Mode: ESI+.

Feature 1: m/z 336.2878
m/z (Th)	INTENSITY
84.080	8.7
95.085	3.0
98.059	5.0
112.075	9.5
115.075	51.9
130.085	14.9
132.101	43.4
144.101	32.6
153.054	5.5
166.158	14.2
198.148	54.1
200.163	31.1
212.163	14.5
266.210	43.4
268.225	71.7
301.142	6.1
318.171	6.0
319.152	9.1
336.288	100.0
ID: Ion C21H38NO2+, likely [M+H]+ of C21H37NO2; structure open. Elutes at 6.8 min.
Fragment ions: 336.288 = C21H38NO2+ (precursor); 268.225 = C16H30NO2+ (C5H8 lost); 266.210 = C16H28NO2+ (C5H10 lost); 212.163 = C12H22NO2+; 200.163 = C11H22NO2+; 198.148 = C11H20NO2+; 166.158 = C11H20N+; 144.101 = C7H14NO2+; 132.101 = C6H14NO2+; 130.085 = C6H12NO2+; 115.075 = C6H11O2+; 112.075 = C6H10NO+; 98.059 = C5H8NO+; 95.085 = C7H11+; 84.080 = C5H10N+

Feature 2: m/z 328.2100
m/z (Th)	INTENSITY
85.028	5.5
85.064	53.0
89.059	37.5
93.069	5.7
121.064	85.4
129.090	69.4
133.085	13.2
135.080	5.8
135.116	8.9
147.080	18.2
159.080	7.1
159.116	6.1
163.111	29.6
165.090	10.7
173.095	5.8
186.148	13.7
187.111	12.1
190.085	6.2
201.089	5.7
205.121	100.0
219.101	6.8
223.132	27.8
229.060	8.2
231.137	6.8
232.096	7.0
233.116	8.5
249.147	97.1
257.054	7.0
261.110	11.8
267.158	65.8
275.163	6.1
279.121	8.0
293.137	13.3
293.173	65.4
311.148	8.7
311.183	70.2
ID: Ion C17H30NO5+, likely [M+NH4]+ of C17H26O5; structure open. Elutes at 6.8 min.
Fragment ions: 311.183 = C17H27O5+ (NH3 lost); 293.173 = C17H25O4+ (H2O + NH3 lost); 275.163 = C17H23O3+ (2 H2O + NH3 lost); 267.158 = C15H23O4+ (C2H7NO lost); 249.147 = C15H21O3+ (C2H9NO2 lost); 233.116 = C14H17O3+ (C3H13NO2 lost); 231.137 = C15H19O2+ (C2H11NO3 lost); 223.132 = C13H19O3+; 186.148 = C10H20NO2+; 173.095 = C12H13O+; 165.090 = C10H13O2+; 163.111 = C11H15O+; 159.116 = C12H15+; 159.080 = C11H11O+; 147.080 = C10H11O+; 135.116 = C10H15+; 135.080 = C9H11O+; 129.090 = C7H13O2+; 121.064 = C8H9O+; 93.069 = C7H9+; 85.064 = C5H9O+; 85.028 = C4H5O2+

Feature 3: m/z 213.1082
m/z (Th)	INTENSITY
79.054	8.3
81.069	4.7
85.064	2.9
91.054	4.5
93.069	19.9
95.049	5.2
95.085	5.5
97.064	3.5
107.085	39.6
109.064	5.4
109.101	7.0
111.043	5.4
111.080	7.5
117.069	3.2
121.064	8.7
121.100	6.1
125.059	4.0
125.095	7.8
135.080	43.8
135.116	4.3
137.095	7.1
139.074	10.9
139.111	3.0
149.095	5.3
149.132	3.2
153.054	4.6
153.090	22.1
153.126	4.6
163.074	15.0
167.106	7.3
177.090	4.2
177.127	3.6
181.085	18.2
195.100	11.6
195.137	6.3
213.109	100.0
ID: Tentative composition C9H18NaO4+. Elutes at 6.6 min.
Fragment ions: 213.109 = C9H18NaO4+ (precursor); 153.090 = C9H13O2+ (H5NaO2 lost); 139.111 = C9H15O+ (H3NaO3 lost); 139.074 = C8H11O2+ (CH7NaO2 lost); 137.095 = C9H13O+ (H5NaO3 lost); 135.080 = C9H11O+ (H7NaO3 lost); 125.095 = C8H13O+ (CH5NaO3 lost); 125.059 = C7H9O2+ (C2H9NaO2 lost); 121.100 = C9H13+ (H5NaO4 lost); 121.064 = C8H9O+ (CH9NaO3 lost); 117.069 = C9H9+ (H9NaO4 lost); 111.080 = C7H11O+; 111.043 = C6H7O2+; 109.101 = C8H13+; 109.064 = C7H9O+; 107.085 = C8H11+; 97.064 = C6H9O+; 95.085 = C7H11+; 95.049 = C6H7O+; 93.069 = C7H9+; 91.054 = C7H7+; 85.064 = C5H9O+; 81.069 = C6H9+; 79.054 = C6H7+

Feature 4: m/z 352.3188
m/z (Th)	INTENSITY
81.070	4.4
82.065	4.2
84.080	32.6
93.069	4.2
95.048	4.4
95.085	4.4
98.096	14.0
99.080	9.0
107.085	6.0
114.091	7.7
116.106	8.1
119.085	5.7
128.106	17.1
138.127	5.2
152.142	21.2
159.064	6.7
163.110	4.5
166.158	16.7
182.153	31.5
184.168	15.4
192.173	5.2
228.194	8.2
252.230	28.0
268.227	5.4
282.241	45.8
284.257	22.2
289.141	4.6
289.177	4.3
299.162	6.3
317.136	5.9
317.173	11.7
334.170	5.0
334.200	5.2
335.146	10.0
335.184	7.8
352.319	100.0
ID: Tentative composition C22H42NO2+. Elutes at 6.9 min.
Fragment ions: 352.319 = C22H42NO2+ (precursor); 284.257 = C17H34NO2+ (C5H8 lost); 282.241 = C17H32NO2+ (C5H10 lost); 252.230 = C16H30NO+; 228.194 = C13H26NO2+; 192.173 = C13H22N+; 184.168 = C11H22NO+; 182.153 = C11H20NO+; 166.158 = C11H20N+; 163.110 = C11H15O+; 152.142 = C10H18N+; 138.127 = C9H16N+; 128.106 = C7H14NO+; 119.085 = C9H11+; 116.106 = C6H14NO+; 114.091 = C6H12NO+; 107.085 = C8H11+; 99.080 = C6H11O+; 98.096 = C6H12N+; 95.085 = C7H11+; 95.048 = C6H7O+; 93.069 = C7H9+; 84.080 = C5H10N+; 82.065 = C5H8N+; 81.070 = C6H9+

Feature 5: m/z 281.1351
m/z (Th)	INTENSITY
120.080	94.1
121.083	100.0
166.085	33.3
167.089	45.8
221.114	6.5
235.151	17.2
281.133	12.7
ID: Fragments with one fitting formula: 120.080 C8H10N+. Commonly read as 120.080 (phenylalanine immonium), though other structures fit. Elutes at 7.0 min.

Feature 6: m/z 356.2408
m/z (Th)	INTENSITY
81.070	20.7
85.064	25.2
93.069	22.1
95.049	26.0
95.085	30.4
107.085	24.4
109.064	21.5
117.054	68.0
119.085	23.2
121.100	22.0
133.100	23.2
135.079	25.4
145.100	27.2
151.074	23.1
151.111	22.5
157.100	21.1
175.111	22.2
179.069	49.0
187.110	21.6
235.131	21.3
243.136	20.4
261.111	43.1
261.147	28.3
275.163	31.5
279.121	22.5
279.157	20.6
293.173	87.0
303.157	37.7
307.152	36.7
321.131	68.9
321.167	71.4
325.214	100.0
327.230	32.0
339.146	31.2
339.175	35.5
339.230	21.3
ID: Fragments with one fitting formula: 157.100 C12H13+, 151.111 C10H15O+, 145.100 C11H13+, 135.079 C9H11O+, 133.100 C10H13+, 121.100 C9H13+, 119.085 C9H11+, 117.054 C5H9O3+, 109.064 C7H9O+, 107.085 C8H11+, 95.085 C7H11+, 95.049 C6H7O+, 93.069 C7H9+, 85.064 C5H9O+, 81.070 C6H9+. Elutes at 7.1 min.

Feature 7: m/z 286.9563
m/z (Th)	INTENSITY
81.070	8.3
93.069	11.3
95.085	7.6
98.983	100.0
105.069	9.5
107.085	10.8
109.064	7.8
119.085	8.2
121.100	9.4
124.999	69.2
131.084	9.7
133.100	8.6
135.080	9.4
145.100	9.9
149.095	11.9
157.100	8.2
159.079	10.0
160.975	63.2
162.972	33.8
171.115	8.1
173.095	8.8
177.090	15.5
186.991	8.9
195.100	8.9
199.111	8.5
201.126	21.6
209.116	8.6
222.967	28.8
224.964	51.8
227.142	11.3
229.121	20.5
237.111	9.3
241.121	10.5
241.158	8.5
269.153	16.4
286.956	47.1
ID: Fragments with one fitting formula: 81.070 C6H9+. Elutes at 7.2 min.

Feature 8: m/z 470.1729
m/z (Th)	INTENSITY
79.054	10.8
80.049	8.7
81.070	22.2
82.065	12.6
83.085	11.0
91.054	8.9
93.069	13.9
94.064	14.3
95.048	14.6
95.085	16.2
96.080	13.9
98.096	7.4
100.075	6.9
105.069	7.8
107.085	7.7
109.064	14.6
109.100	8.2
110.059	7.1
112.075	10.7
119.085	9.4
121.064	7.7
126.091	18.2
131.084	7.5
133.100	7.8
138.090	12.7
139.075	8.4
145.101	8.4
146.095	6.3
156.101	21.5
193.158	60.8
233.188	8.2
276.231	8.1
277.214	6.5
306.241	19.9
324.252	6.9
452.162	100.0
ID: Mass differences fit H2O to 452.162. Formula candidates: C32H24NO3+ 0.59; C20H28N3O10+ 0.22; C22H33NO6PS+ 0.12. If C32H24NO3+: fragment formulas: 452.162 C32H22NO2+, 146.095 C10H12N+, 145.101 C11H13+, 139.075 C8H11O2+, 138.090 C8H12NO+, 133.100 C10H13+, 131.084 C10H11+, 121.064 C8H9O+, 119.085 C9H11+, 112.075 C6H10NO+, 110.059 C6H8NO+, 109.064 C7H9O+, 107.085 C8H11+, 105.069 C8H9+, 100.075 C5H10NO+, 96.080 C6H10N+, 95.085 C7H11+, 95.048 C6H7O+, 94.064 C6H8N+, 93.069 C7H9+, 91.054 C7H7+, 83.085 C6H11+, 82.065 C5H8N+, 81.070 C6H9+, 80.049 C5H6N+, 79.054 C6H7+. Elutes at 7.2 min.

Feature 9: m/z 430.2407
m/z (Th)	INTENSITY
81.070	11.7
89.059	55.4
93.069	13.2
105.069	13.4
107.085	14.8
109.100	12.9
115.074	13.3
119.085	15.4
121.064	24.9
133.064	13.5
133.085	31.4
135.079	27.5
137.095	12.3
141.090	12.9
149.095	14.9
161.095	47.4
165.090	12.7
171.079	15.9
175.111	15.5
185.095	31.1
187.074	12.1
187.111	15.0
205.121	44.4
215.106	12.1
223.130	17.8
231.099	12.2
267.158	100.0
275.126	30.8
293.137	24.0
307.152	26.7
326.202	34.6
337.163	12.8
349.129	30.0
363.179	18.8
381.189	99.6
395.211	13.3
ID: Tentative composition C21H36NO8+. The call may need more than this one scan. Elutes at 7.1 min.
Fragment ions: 381.189 = C20H29O7+ (CH7NO lost); 363.179 = C20H27O6+ (CH9NO2 lost); 337.163 = C18H25O6+ (C3H11NO2 lost); 267.158 = C15H23O4+; 205.121 = C13H17O2+; 187.111 = C13H15O+; 187.074 = C12H11O2+; 185.095 = C13H13O+; 175.111 = C12H15O+; 171.079 = C12H11O+; 165.090 = C10H13O2+; 161.095 = C11H13O+; 149.095 = C10H13O+; 141.090 = C8H13O2+; 137.095 = C9H13O+; 135.079 = C9H11O+; 133.085 = C6H13O3+; 133.064 = C9H9O+; 121.064 = C8H9O+; 119.085 = C9H11+; 115.074 = C6H11O2+; 109.100 = C8H13+; 107.085 = C8H11+; 105.069 = C8H9+; 93.069 = C7H9+; 89.059 = C4H9O2+; 81.070 = C6H9+

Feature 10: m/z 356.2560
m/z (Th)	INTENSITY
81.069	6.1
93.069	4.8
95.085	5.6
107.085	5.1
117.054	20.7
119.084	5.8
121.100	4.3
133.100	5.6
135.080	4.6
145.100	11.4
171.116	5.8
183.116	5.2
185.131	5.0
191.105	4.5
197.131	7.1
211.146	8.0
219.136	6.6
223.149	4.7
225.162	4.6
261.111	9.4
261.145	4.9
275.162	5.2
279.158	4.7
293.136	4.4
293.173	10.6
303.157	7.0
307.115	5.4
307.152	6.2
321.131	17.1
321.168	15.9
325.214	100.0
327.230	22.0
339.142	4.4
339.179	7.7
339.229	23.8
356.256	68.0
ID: Tentative composition C23H34NO2+. Elutes at 7.1 min.
Fragment ions: 356.256 = C23H34NO2+ (precursor); 339.229 = C23H31O2+ (NH3 lost); 327.230 = C22H31O2+ (CH3N lost); 325.214 = C22H29O2+ (CH5N lost); 225.162 = C17H21+; 219.136 = C14H19O2+; 211.146 = C16H19+; 197.131 = C15H17+; 191.105 = C12H15O2+; 185.131 = C14H17+; 183.116 = C14H15+; 171.116 = C13H15+; 145.100 = C11H13+; 135.080 = C9H11O+; 133.100 = C10H13+; 121.100 = C9H13+; 119.084 = C9H11+; 107.085 = C8H11+; 95.085 = C7H11+; 93.069 = C7H9+; 81.069 = C6H9+

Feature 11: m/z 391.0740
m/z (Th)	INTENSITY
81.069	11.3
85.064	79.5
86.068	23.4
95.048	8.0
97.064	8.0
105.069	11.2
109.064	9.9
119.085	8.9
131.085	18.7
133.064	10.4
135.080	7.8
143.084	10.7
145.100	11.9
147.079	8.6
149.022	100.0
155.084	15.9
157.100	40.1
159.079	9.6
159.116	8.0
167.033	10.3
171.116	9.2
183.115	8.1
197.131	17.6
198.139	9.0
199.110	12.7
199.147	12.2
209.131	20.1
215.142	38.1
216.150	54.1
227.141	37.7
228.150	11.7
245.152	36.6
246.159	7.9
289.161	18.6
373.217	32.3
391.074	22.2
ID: Fragments with one fitting formula: 171.116 C13H15+, 159.116 C12H15+, 157.100 C12H13+, 155.084 C12H11+, 145.100 C11H13+, 143.084 C11H11+, 135.080 C9H11O+, 133.064 C9H9O+, 131.085 C10H11+, 119.085 C9H11+, 109.064 C7H9O+, 105.069 C8H9+, 97.064 C6H9O+, 95.048 C6H7O+, 85.064 C5H9O+, 81.069 C6H9+. Formula candidates: C20H20ClO4S+ 0.37. Elutes at 7.1 min.

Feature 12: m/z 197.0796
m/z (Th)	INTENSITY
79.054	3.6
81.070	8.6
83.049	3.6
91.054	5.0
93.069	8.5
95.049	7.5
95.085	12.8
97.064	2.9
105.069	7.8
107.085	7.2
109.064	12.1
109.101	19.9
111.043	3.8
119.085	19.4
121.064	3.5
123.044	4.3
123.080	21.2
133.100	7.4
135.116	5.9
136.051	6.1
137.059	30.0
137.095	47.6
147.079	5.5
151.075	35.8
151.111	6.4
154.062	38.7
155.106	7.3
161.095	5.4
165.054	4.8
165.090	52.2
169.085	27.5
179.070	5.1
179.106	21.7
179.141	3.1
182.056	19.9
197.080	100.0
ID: Ion formula C10H13O4+; adduct and structure open. Elutes at 6.7 min.
Fragment ions: 197.080 = C10H13O4+ (precursor); 182.056 = C9H10O4+•; 179.070 = C10H11O3+ (H2O lost); 169.085 = C9H13O3+ (CO lost); 165.054 = C9H9O3+ (CH4O lost); 154.062 = C8H10O3+•; 151.075 = C9H11O2+ (CH2O2 lost); 137.059 = C8H9O2+ (C2H4O2 lost); 136.051 = C8H8O2+•; 123.080 = C8H11O+ (C2H2O3 lost); 123.044 = C7H7O2+ (C3H6O2 lost); 121.064 = C8H9O+ (C2H4O3 lost); 119.085 = C9H11+ (CH2O4 lost); 111.043 = C6H7O2+ (C4H6O2 lost); 109.101 = C8H13+ (C2O4 lost); 109.064 = C7H9O+ (C3H4O3 lost); 107.085 = C8H11+ (C2H2O4 lost); 105.069 = C8H9+ (C2H4O4 lost); 97.064 = C6H9O+; 95.085 = C7H11+; 95.049 = C6H7O+; 93.069 = C7H9+; 91.054 = C7H7+; 83.049 = C5H7O+; 81.070 = C6H9+; 79.054 = C6H7+

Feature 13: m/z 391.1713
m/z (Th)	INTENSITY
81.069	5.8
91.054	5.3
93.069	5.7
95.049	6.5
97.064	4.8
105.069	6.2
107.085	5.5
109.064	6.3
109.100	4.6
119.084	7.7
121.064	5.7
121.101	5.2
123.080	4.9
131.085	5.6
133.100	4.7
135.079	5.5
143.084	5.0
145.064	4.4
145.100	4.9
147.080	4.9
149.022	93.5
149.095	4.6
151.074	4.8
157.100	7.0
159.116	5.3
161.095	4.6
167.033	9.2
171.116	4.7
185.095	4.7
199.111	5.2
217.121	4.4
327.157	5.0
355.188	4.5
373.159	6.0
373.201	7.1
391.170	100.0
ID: Ion C19H28NaO7+, likely [M+Na]+ of C19H28O7; structure open. This ion alone may not settle the call. Elutes at 7.0 min.
Fragment ions: 391.170 = C19H28NaO7+ (precursor); 373.159 = C19H26NaO6+ (H2O lost); 217.121 = C14H17O2+; 199.111 = C14H15O+; 185.095 = C13H13O+; 171.116 = C13H15+; 167.033 = C8H7O4+; 161.095 = C11H13O+; 159.116 = C12H15+; 157.100 = C12H13+; 151.074 = C9H11O2+; 149.095 = C10H13O+; 149.022 = C8H5O3+; 147.080 = C10H11O+; 145.100 = C11H13+; 145.064 = C10H9O+; 143.084 = C11H11+; 135.079 = C9H11O+; 133.100 = C10H13+; 131.085 = C10H11+; 123.080 = C8H11O+; 121.101 = C9H13+; 121.064 = C8H9O+; 119.084 = C9H11+; 109.100 = C8H13+; 109.064 = C7H9O+; 107.085 = C8H11+; 105.069 = C8H9+; 97.064 = C6H9O+; 95.049 = C6H7O+; 93.069 = C7H9+; 91.054 = C7H7+; 81.069 = C6H9+

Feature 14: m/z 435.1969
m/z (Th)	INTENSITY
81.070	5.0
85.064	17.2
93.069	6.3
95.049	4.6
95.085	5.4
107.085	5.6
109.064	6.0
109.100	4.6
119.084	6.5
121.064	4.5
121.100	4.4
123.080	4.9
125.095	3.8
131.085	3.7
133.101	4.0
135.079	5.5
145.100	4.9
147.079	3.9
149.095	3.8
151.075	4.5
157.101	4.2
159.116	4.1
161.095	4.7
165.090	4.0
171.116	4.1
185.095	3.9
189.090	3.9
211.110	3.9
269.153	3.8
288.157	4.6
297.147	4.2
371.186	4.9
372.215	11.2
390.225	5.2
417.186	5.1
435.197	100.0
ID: Mass differences fit H2O to 417.186. Fragments with one fitting formula: 171.116 C13H15+, 159.116 C12H15+, 157.101 C12H13+, 151.075 C9H11O2+, 149.095 C10H13O+, 145.100 C11H13+, 135.079 C9H11O+, 133.101 C10H13+, 131.085 C10H11+, 125.095 C8H13O+, 123.080 C8H11O+, 121.064 C8H9O+, 119.084 C9H11+, 109.100 C8H13+, 109.064 C7H9O+, 107.085 C8H11+, 95.085 C7H11+, 95.049 C6H7O+, 93.069 C7H9+, 85.064 C5H9O+, 81.070 C6H9+. Elutes at 7.1 min.

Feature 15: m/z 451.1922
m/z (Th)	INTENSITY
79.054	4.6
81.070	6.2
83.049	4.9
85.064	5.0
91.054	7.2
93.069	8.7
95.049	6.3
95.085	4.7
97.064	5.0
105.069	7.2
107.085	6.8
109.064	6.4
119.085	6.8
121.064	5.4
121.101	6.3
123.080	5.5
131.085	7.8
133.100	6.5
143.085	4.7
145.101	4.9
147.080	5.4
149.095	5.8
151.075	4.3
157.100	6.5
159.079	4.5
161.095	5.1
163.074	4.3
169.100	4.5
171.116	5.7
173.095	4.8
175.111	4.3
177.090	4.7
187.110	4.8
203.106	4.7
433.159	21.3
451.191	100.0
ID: Fragments with one fitting formula: 171.116 C13H15+, 169.100 C13H13+, 157.100 C12H13+, 151.075 C9H11O2+, 149.095 C10H13O+, 145.101 C11H13+, 143.085 C11H11+, 133.100 C10H13+, 131.085 C10H11+, 123.080 C8H11O+, 121.101 C9H13+, 121.064 C8H9O+, 119.085 C9H11+, 109.064 C7H9O+, 107.085 C8H11+, 105.069 C8H9+, 97.064 C6H9O+, 95.085 C7H11+, 95.049 C6H7O+, 93.069 C7H9+, 91.054 C7H7+, 85.064 C5H9O+, 83.049 C5H7O+, 81.070 C6H9+, 79.054 C6H7+. Commonly read as 91.054 (benzyl or tropylium), though other structures fit. Elutes at 6.7 min.

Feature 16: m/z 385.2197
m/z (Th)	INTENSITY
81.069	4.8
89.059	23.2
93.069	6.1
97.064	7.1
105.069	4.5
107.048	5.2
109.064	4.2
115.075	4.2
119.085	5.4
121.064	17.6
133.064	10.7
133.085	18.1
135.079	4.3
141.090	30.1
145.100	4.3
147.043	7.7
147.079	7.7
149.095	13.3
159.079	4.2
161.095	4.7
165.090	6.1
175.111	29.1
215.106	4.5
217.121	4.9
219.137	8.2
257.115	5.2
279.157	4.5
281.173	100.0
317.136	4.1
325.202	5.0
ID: Ion C20H33O7+, likely [M+H]+ of C20H32O7; structure open. Elutes at 7.1 min.
Fragment ions: 281.173 = C16H25O4+; 279.157 = C16H23O4+; 219.137 = C14H19O2+; 175.111 = C12H15O+; 165.090 = C10H13O2+; 161.095 = C11H13O+; 159.079 = C11H11O+; 149.095 = C10H13O+; 147.079 = C10H11O+; 147.043 = C9H7O2+; 145.100 = C11H13+; 141.090 = C8H13O2+; 135.079 = C9H11O+; 133.085 = C6H13O3+; 133.064 = C9H9O+; 121.064 = C8H9O+; 119.085 = C9H11+; 115.075 = C6H11O2+; 109.064 = C7H9O+; 107.048 = C7H7O+; 105.069 = C8H9+; 97.064 = C6H9O+; 93.069 = C7H9+; 89.059 = C4H9O2+; 81.069 = C6H9+

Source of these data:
Source given for the study: environmental samples
MS platform: Q Exactive
Preparation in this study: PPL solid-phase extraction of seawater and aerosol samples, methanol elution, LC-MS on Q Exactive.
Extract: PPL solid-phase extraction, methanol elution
Material: seawater dissolved organic matter
Time: bloom 3
Data set: IIN - MART2018 Sea Spray Aerosol
